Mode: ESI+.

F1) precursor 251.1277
strong (>30%): 191.1429 191.1068 [C12H15O2+] 173.0962 [C12H13O+] 145.1012 [C11H13+] 109.0652 [C7H9O+] 98.9847
medium (5-30%): 251.1252 233.1538 219.1379 219.1019 [C13H15O3+] 209.1171 [C12H17O3+] 177.1273 [C12H17O+] 177.0913 [C11H13O2+] 174.9918 173.1328 [C13H17+] 163.1122 [C11H15O+] 163.0755 [C10H11O2+] 159.1172 [C12H15+] 159.0801 [C11H11O+] 149.0961 [C10H13O+] 149.0597 [C9H9O2+] 147.1171 [C11H15+] 135.0803 [C9H11O+] 133.1013 [C10H13+] 131.0858 [C10H11+] 123.0807 [C8H11O+] 121.1016 [C9H13+] 119.0857 [C9H11+] 111.0807 [C7H11O+] 107.0859 [C8H11+] 105.0703 [C8H9+] 99.0444 [C5H7O2+] 95.0858 [C7H11+] 95.0498 [C6H7O+] 93.0704 [C7H9+] 81.0706 [C6H9+]
ID: Composition C14H19O4+; not identified further. Confidence 1.00. Retention time: 557 s.

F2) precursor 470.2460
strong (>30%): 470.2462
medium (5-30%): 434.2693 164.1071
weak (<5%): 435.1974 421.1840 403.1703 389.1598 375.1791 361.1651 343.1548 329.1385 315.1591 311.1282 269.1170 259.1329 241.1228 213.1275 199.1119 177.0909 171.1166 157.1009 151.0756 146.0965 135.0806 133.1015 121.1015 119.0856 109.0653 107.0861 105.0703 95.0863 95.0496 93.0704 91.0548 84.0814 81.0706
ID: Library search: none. No confident formula. By mass alone: 164.1071 C10H14NO+, 146.0965 C10H12N+, 135.0806 C9H11O+, 133.1015 C10H13+, 121.1015 C9H13+, 119.0856 C9H11+, 109.0653 C7H9O+, 107.0861 C8H11+, 105.0703 C8H9+, 95.0863 C7H11+, 95.0496 C6H7O+, 93.0704 C7H9+, 91.0548 C7H7+, 84.0814 C5H10N+, 81.0706 C6H9+. Retention time: 560 s.

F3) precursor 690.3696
strong (>30%): 257.1900 [C18H25O+] 239.1795 [C18H23+] 229.1951 [C17H25+] 215.1795 [C16H23+] 213.1639 [C16H21+] 173.1326 [C13H17+] 169.1012 [C13H13+] 159.1169 [C12H15+] 145.1013 [C11H13+] 133.1013 [C10H13+] 131.0856 [C10H11+] 121.1013 [C9H13+] 119.0858 [C9H11+] 105.0703 [C8H9+] 93.0705 [C7H9+] 91.0548 [C7H7+] 91.0396 [C3H7O3+] 85.0289 [C4H5O2+]
medium (5-30%): 197.1322 [C15H17+] 187.1479 [C14H19+] 183.1170 [C14H15+] 175.1483 [C13H19+] 171.1168 [C13H15+] 163.0603 [C6H11O5+] 161.1323 [C12H17+] 157.1013 [C12H13+] 147.1170 [C11H15+] 145.0496 [C6H9O4+] 135.1168 [C10H15+] 127.0392 [C6H7O3+] 117.0702 [C9H9+] 107.0859 [C8H11+] 97.0289 [C5H5O2+] 95.0861 [C7H11+] 81.0705 [C6H9+] 79.0548 [C6H7+]
ID: Ion formula probably C33H56NO14+. Retention time: 558 s.

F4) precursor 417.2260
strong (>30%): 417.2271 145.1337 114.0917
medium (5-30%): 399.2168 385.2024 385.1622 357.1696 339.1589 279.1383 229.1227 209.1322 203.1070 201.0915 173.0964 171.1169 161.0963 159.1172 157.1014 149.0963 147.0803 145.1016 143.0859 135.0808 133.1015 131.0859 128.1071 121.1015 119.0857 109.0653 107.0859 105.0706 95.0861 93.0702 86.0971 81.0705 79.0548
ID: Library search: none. No confident formula. Neutral losses: H2O to 399.2168. By mass alone: 171.1169 C13H15+, 159.1172 C12H15+, 157.1014 C12H13+, 149.0963 C10H13O+, 145.1337 C7H17N2O+, 145.1016 C11H13+, 143.0859 C11H11+, 135.0808 C9H11O+, 133.1015 C10H13+, 131.0859 C10H11+, 128.1071 C7H14NO+, 121.1015 C9H13+, 119.0857 C9H11+, 114.0917 C6H12NO+, 109.0653 C7H9O+, 107.0859 C8H11+, 105.0706 C8H9+, 95.0861 C7H11+, 93.0702 C7H9+, 86.0971 C5H12N+, 81.0705 C6H9+, 79.0548 C6H7+. Possible markers: 86.0971 (leucine or isoleucine immonium). Retention time: 556 s.

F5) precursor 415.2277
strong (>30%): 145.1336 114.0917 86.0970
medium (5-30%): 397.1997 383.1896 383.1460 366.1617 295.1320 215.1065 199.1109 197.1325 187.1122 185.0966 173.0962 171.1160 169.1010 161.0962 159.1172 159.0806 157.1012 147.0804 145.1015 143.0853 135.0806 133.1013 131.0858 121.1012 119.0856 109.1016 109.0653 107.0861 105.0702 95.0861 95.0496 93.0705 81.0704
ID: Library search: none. No confident formula. By mass alone: 161.0962 C11H13O+, 159.1172 C12H15+, 157.1012 C12H13+, 147.0804 C10H11O+, 145.1336 C7H17N2O+, 145.1015 C11H13+, 135.0806 C9H11O+, 133.1013 C10H13+, 131.0858 C10H11+, 121.1012 C9H13+, 119.0856 C9H11+, 114.0917 C6H12NO+, 109.1016 C8H13+, 109.0653 C7H9O+, 107.0861 C8H11+, 105.0702 C8H9+, 95.0861 C7H11+, 95.0496 C6H7O+, 93.0705 C7H9+, 86.0970 C5H12N+, 81.0704 C6H9+. Possible markers: 86.0970 (leucine or isoleucine immonium). Retention time: 557 s.

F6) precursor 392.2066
strong (>30%): 361.1645 [C20H25O6+] 343.1541 [C20H23O5+] 325.1438 [C20H21O4+] 297.1490 [C19H21O3+] 149.0234 [C8H5O3+] 126.0221 95.0861 [C7H11+]
medium (5-30%): 375.2226 375.1783 374.2419 357.2068 357.1689 332.1885 329.1743 315.1591 [C19H23O4+] 283.1331 [C18H19O3+] 279.1393 [C19H19O2+] 269.1539 [C18H21O2+] 255.1378 [C17H19O2+] 241.0850 237.1294 229.1215 207.1744 [C14H23O+] 187.1120 [C13H15O+] 173.0963 [C12H13O+] 161.0962 [C11H13O+] 150.0268 133.1012 [C10H13+] 123.0807 [C8H11O+] 121.1013 [C9H13+] 119.0857 [C9H11+] 109.1016 [C8H13+] 107.0860 [C8H11+] 105.0705 [C8H9+] 93.0704 [C7H9+] 81.0704 [C6H9+]
ID: Ion C21H30NO6+, likely [M+NH4]+ of C21H26O6; structure open. Confidence 0.91. Retention time: 554 s.

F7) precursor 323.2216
strong (>30%): 291.1592 263.1635 259.1326 245.1534 [C16H21O2+] 231.1740 231.1383 231.1023 217.1220 213.1631 213.1275 203.1430 [C14H19O+] 203.1066 189.1272 [C13H17O+] 189.0907 185.1325 171.1168 [C13H15+] 161.0963 [C11H13O+] 159.1166 [C12H15+] 157.1012 [C12H13+] 155.1067 [C9H15O2+] 147.1169 [C11H15+] 145.1012 [C11H13+] 143.0856 [C11H11+] 135.1168 [C10H15+] 133.1013 [C10H13+] 131.0854 [C10H11+] 121.1015 [C9H13+] 119.0858 [C9H11+] 113.0964 [C7H13O+] 107.0861 [C8H11+] 105.0702 [C8H9+] 97.0653 [C6H9O+] 95.0860 [C7H11+] 93.0704 [C7H9+] 91.0549 [C7H7+] 81.0705 [C6H9+]
ID: Ion C19H31O4+, likely [M+H]+ of C19H30O4; structure open. Confidence 0.85. Retention time: 560 s.

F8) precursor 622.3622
strong (>30%): 475.3418 [C29H47O5+] 457.3307 439.3198 139.0754 [C8H11O2+] 121.0652 [C8H9O+]
medium (5-30%): 507.3673 493.3534 [C29H49O6+] 421.3112 [C29H41O2+] 391.2836 349.2723 249.1498 [C15H21O3+] 230.2477 [C14H32NO+] 171.1168 [C13H15+] 163.0753 [C10H11O2+] 161.0963 [C11H13O+] 159.1171 [C12H15+] 149.0963 [C10H13O+] 147.1170 [C11H15+] 147.0804 [C10H11O+] 145.1015 [C11H13+] 135.1167 [C10H15+] 135.0805 [C9H11O+] 133.1012 [C10H13+] 131.0857 [C10H11+] 123.1170 [C9H15+] 121.1013 [C9H13+] 119.0857 [C9H11+] 109.1015 [C8H13+] 109.0651 [C7H9O+] 107.0861 [C8H11+] 95.0859 [C7H11+] 95.0497 [C6H7O+] 93.0703 [C7H9+] 91.0546 [C7H7+] 81.0705 [C6H9+] 79.0548 [C6H7+]
ID: Ion formula probably C30H56NO10S+. Confidence 0.75. Retention time: 559 s.

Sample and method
Source given for the study: environmental samples
Acquired on: Q Exactive
Study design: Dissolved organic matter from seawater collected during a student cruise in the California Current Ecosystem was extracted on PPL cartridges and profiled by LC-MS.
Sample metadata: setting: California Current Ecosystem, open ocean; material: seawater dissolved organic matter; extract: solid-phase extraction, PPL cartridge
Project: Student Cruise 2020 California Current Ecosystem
